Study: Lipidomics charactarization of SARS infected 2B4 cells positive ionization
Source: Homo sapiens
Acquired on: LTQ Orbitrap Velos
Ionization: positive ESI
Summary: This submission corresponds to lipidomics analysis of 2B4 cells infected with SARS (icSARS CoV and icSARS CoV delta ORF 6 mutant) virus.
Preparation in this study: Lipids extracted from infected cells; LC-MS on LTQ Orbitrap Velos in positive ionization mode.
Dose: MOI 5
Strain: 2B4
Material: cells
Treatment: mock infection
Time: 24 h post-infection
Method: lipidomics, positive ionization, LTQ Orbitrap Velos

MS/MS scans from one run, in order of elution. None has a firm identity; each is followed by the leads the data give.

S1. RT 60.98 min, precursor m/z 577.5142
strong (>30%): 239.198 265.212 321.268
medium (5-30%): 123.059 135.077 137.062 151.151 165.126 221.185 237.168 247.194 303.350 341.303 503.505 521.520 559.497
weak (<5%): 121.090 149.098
Tentative composition C37H69O4+.

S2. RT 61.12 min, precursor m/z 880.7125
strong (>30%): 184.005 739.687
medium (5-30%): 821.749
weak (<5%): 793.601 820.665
Tentative composition C52H99NO7P+. A better scan would help confirm this.
Peak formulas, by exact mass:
- 739.687 = C50H91O3+

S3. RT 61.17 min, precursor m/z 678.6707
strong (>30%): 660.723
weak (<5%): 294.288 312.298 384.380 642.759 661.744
The ion is C44H88NO3+. A better scan would help confirm this. Much of the strong signal is not assigned to this ion.

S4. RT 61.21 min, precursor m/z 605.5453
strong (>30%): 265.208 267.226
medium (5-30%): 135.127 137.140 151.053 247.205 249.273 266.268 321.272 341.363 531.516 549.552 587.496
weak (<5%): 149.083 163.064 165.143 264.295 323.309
The ion is C39H73O4+. A better scan would help confirm this.

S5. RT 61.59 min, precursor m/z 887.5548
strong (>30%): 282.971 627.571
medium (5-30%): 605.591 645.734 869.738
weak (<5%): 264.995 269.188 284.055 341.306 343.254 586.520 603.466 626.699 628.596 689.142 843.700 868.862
Tentative composition C47H84O13P+. A better scan would help confirm this.

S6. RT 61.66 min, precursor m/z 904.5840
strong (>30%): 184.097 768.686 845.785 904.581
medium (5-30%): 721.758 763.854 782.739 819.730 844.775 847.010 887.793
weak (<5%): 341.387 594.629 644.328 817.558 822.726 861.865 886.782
Tentative composition C47H87NO13P+. Much of the strong signal is not assigned to this ion.

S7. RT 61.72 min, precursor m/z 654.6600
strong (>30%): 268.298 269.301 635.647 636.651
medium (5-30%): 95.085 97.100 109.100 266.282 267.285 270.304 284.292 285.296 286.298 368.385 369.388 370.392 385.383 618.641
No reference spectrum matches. No formula scored well. Losses from the precursor: H2O to 636.651. By mass alone: 109.100 C8H13+, 97.100 C7H13+, 95.085 C7H11+.

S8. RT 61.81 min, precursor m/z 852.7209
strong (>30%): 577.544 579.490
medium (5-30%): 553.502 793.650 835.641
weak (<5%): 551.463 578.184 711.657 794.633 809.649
Tentative composition C51H98NO8+. A better scan would help confirm this.

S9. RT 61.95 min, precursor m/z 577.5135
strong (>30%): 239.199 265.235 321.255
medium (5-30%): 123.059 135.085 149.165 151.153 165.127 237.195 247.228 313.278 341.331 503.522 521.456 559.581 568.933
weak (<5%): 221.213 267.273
The ion is C37H69O4+. A better scan would help confirm this.

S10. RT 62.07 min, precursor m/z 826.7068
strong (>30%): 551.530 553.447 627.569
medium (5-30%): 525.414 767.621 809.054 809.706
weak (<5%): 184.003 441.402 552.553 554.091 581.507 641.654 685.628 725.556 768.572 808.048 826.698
The ion is C49H96NO8+. A better scan would help confirm this.

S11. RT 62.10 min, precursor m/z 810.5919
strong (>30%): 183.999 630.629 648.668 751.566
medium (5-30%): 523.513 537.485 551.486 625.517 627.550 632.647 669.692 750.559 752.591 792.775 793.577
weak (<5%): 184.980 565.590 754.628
Tentative composition C46H85NO8P+. A better scan would help confirm this.

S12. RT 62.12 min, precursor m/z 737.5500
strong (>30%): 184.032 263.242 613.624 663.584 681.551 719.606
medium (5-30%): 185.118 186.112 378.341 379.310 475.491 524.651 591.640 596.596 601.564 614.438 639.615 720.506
Tentative composition C42H78N2O6P+. A better scan would help confirm this.

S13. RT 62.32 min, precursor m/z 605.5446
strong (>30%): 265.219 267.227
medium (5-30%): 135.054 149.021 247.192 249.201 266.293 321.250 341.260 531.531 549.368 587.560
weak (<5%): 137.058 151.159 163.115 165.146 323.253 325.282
The ion is C39H73O4+. A better scan would help confirm this.

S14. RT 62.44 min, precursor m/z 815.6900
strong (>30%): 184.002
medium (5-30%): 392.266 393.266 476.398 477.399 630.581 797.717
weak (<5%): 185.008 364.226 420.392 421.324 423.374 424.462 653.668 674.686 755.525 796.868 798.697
Tentative composition C47H96N2O6P+. A better scan would help confirm this.

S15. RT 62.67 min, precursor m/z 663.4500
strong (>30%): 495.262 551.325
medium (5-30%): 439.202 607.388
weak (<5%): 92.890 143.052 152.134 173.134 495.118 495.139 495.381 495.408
[M+H]+ of C42H63O4P; probably Tris(2,4-di-tert-butylphenyl)phosphate, CC(C)(C)c1ccc(OP(=O)(Oc2ccc(C(C)(C)C)cc2C(C)(C)C)Oc2ccc(C(C)(C)C)cc2C(C)(C)C)c(C(C)(C)C)c1 or a near isomer. Class: Organic phosphoric acids and derivatives.
Peak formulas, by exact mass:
- 495.262 = C30H40O4P+
- 551.325 = C34H48O4P+
- 607.388 = C38H56O4P+ (C4H8 lost)
Structure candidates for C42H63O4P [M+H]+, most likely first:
- Tris(2,4-di-tert-butylphenyl)phosphate, CC(C)(C)c1ccc(OP(=O)(Oc2ccc(C(C)(C)C)cc2C(C)(C)C)Oc2ccc(C(C)(C)C)cc2C(C)(C)C)c(C(C)(C)C)c1 (0.43)
- tris(3,5-ditert-butylphenyl) phosphate, CC(C)(C)c1cc(OP(=O)(Oc2cc(C(C)(C)C)cc(C(C)(C)C)c2)Oc2cc(C(C)(C)C)cc(C(C)(C)C)c2)cc(C(C)(C)C)c1 (0.04)
- other (0.53)

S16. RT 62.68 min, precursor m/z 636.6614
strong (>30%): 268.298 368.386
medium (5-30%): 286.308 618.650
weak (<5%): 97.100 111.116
[M+H]+ of C42H85NO2; a weak lead is N-[(2S,3R)-3-hydroxyoctadecan-2-yl]tetracosanamide, CCCCCCCCCCCCCCCCCCCCCCCC(=O)NC(C)C(O)CCCCCCCCCCCCCCC or something close to it.
Peak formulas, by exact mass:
- 268.298 = C18H38N+
- 286.308 = C18H40NO+
- 368.386 = C24H50NO+
- 618.650 = C42H84NO+ (H2O lost)
Structure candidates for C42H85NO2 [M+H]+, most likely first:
- N-[(2S,3R)-3-hydroxyoctadecan-2-yl]tetracosanamide, CCCCCCCCCCCCCCCCCCCCCCCC(=O)NC(C)C(O)CCCCCCCCCCCCCCC (0.51)
- N-(1-hydroxyoctadecan-2-yl)tetracosanamide, CCCCCCCCCCCCCCCCCCCCCCCC(=O)NC(CO)CCCCCCCCCCCCCCCC (0.05)
- other (0.44)

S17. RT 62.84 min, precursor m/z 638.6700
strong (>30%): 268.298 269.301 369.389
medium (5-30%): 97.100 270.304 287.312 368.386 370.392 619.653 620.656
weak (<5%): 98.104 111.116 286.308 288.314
Likely inorganic or metal-containing ion. A better scan would help confirm this.

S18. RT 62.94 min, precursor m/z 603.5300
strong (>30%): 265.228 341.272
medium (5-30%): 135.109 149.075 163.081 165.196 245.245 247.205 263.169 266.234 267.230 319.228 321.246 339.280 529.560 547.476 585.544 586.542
Tentative composition C39H71O4+.

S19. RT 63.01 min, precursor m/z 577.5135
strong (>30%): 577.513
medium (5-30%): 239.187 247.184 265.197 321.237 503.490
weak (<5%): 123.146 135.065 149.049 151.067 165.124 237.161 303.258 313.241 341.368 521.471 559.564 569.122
Tentative composition C37H69O4+. A better scan would help confirm this.

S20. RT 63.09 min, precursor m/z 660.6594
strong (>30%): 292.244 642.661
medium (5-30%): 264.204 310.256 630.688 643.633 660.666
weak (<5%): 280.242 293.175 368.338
The ion is C44H86NO2+. A better scan would help confirm this.

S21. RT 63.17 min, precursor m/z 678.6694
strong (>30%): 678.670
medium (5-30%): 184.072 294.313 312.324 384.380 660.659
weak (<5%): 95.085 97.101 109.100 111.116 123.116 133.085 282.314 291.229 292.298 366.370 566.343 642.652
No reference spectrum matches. No formula scored well. Losses from the precursor: H2O to 660.659. By mass alone: 123.116 C9H15+, 109.100 C8H13+, 97.101 C7H13+, 95.085 C7H11+.

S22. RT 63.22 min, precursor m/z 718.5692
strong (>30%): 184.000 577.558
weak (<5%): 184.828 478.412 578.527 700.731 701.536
Probably PE O-35:1, C40H80NO7P, as [M+H]+. A better scan would help confirm this.
Peak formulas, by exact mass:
- 184.000 = C3H7NO6P+

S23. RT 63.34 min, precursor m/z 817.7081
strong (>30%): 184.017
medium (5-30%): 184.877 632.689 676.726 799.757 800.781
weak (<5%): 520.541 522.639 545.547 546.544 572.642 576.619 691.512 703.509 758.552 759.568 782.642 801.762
The ion is C47H98N2O6P+. A better scan would help confirm this.

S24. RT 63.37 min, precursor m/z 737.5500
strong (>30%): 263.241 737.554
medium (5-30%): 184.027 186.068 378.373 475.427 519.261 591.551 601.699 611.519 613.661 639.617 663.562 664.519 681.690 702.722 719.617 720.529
Tentative composition C42H78N2O6P+. A better scan would help confirm this.

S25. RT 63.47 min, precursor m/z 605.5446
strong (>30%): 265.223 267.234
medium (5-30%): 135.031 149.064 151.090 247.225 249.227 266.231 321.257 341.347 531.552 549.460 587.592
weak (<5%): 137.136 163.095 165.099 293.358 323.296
Tentative composition C39H73O4+. A better scan would help confirm this.
